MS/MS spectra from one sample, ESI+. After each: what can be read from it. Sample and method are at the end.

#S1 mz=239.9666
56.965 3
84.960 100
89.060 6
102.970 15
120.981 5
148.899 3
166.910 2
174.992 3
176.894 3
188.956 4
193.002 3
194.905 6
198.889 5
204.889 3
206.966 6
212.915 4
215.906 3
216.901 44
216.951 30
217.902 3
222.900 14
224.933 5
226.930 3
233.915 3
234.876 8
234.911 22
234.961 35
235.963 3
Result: Reads as inorganic or metal-containing ion. A better scan would help confirm this. Confidence 0.78. It comes off at 21 s.

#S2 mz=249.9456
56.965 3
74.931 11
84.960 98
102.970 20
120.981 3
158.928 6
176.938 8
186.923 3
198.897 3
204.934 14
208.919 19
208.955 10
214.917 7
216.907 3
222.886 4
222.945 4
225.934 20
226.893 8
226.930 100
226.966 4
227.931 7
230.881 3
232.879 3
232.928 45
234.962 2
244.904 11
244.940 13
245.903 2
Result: Reads as inorganic or metal-containing ion. Confidence 0.80. It comes off at 21 s.

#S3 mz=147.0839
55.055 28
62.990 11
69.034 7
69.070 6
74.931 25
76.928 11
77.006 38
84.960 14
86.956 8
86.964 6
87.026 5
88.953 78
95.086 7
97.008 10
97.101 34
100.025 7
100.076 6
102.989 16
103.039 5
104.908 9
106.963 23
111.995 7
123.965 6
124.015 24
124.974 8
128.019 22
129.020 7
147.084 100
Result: Assigned ions: 97.101 C7H13+, 95.086 C7H11+, 77.006 C2H5OS+, 69.034 C4H5O+, 62.990 CH3OS+, 55.055 C4H7+. C7H15OS+; most likely C7H14OS as [M+H]+. No structure assigned. Much of the strong signal is not assigned to this ion. It comes off at 23 s.

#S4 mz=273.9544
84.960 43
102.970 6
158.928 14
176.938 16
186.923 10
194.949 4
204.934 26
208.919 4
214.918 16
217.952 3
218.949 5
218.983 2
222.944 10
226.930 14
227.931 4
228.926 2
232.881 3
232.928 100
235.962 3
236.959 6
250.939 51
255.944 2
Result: Reads as inorganic or metal-containing ion. Confidence 0.80. It comes off at 18 s.

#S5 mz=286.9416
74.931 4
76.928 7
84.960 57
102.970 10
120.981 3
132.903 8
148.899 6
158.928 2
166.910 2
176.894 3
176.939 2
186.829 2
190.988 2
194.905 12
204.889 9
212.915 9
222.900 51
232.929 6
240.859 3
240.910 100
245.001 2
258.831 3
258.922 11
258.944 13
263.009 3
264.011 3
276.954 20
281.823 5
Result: Reads as inorganic or metal-containing ion. Confidence 0.80. It comes off at 21 s.

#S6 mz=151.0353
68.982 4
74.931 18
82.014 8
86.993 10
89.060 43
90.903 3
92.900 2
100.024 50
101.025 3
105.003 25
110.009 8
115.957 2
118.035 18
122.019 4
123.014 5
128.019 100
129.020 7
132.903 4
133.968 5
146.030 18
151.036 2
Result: Probably not a sample metabolite as such: magnesium adduct ion, MgC5H7N2O2+. Confidence 0.79. It comes off at 23 s.

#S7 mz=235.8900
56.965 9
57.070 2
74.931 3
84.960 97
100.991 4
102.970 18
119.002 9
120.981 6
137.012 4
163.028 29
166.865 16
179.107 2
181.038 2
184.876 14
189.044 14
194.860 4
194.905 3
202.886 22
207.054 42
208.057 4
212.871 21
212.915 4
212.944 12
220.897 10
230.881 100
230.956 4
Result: Reads as inorganic or metal-containing ion. Confidence 0.80. It comes off at 23 s.

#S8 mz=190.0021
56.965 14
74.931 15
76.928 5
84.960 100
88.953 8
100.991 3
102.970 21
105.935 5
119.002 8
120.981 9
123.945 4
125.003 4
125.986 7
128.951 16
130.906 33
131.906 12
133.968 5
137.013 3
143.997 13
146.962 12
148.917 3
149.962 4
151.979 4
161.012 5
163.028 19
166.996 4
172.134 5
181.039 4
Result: Reads as inorganic or metal-containing ion. Confidence 0.80. It comes off at 20 s.

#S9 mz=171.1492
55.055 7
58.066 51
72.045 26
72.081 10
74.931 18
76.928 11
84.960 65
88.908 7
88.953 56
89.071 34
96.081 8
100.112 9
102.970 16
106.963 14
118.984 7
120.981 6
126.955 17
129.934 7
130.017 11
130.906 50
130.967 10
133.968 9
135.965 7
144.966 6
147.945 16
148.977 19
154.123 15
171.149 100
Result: Peaks explained: 154.123 C9H16NO+, 89.071 C3H9N2O+, 72.045 C3H6NO+, 58.066 C3H8N+. C9H19N2O+; most likely C9H18N2O as [M+H]+. No structure assigned. Much of the strong signal is not assigned to this ion. It comes off at 22 s.

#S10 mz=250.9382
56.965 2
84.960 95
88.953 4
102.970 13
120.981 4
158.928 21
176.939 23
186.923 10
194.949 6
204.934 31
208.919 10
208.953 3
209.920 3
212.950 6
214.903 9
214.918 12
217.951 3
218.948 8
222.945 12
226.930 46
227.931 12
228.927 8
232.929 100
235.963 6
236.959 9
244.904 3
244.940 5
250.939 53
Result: Reads as inorganic or metal-containing ion. Confidence 0.80. It comes off at 19 s.

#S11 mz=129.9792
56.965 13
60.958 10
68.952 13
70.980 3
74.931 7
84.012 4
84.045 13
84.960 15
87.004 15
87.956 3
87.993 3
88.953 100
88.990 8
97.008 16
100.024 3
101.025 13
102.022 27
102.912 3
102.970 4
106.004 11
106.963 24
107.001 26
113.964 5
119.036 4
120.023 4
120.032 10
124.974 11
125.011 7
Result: Probably not a sample metabolite as such: nickel adduct ion, NiC3H6NO+. A better scan would help confirm this. Confidence 0.90. It comes off at 22 s.

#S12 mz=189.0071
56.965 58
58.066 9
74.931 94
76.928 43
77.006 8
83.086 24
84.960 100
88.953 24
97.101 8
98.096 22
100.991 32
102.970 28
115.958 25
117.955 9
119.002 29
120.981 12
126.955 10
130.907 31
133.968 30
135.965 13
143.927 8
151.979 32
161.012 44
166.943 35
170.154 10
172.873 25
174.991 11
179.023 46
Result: Reads as inorganic or metal-containing ion. Confidence 0.65. It comes off at 23 s.

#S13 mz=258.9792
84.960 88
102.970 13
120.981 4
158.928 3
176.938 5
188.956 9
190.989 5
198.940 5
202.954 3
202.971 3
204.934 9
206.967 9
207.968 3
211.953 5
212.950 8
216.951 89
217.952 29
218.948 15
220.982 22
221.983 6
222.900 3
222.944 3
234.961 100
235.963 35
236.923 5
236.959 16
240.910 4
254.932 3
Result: Reads as inorganic or metal-containing ion. Confidence 0.80. It comes off at 19 s.

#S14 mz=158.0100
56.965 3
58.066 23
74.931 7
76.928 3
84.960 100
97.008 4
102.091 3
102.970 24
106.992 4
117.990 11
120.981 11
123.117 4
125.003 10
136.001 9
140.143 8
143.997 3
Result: Reads as inorganic or metal-containing ion. Confidence 0.80. It comes off at 20 s.

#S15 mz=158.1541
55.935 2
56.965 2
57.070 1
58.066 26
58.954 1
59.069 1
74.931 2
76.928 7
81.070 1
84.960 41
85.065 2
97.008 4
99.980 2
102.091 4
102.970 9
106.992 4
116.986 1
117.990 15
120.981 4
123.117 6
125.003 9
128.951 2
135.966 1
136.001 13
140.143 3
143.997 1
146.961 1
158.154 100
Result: Main product ions: 123.117 C9H15+, 102.091 C5H12NO+, 58.066 C3H8N+. Best ion formula, uncertain: C9H20NO+. It comes off at 21 s.

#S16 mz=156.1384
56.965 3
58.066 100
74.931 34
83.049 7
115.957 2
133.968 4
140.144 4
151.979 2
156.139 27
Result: Fragments: 83.049 C5H7O+, 58.066 C3H8N+. Tentatively Triacetonamine, CC1(C)CC(=O)CC(C)(C)N1 (C9H17NO, [M+H]+). Confidence 0.67. It comes off at 22 s.
Structure candidates for C9H17NO [M+H]+, most likely first: Triacetonamine, CC1(C)CC(=O)CC(C)(C)N1: 0.67; 2,2,6,6-tetramethylpiperidin-3-one, CC1(C)CCC(=O)C(C)(C)N1: 0.03; none of these: 0.30

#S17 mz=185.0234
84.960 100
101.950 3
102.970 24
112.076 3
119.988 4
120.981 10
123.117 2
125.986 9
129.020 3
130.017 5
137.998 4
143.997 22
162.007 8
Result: Probably not a sample metabolite as such: calcium adduct ion, CaC5H9N2O3+. Confidence 0.93. It comes off at 19 s.

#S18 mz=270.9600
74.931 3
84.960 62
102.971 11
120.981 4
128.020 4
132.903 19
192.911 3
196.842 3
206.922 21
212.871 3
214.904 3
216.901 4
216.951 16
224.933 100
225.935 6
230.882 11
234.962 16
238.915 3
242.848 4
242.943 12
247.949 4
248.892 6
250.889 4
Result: Reads as inorganic or metal-containing ion. Confidence 0.80. It comes off at 20 s.

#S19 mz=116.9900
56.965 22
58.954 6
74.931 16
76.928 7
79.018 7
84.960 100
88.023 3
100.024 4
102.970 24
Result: Reads as inorganic or metal-containing ion. Confidence 0.80. It comes off at 19 s.

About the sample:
Source given for the study: environmental samples
Mass spectrometer: Q Exactive
Preparation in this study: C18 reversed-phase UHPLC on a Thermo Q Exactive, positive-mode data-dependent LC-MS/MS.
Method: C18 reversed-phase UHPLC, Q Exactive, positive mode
Title: EMP 500 Metabolomics
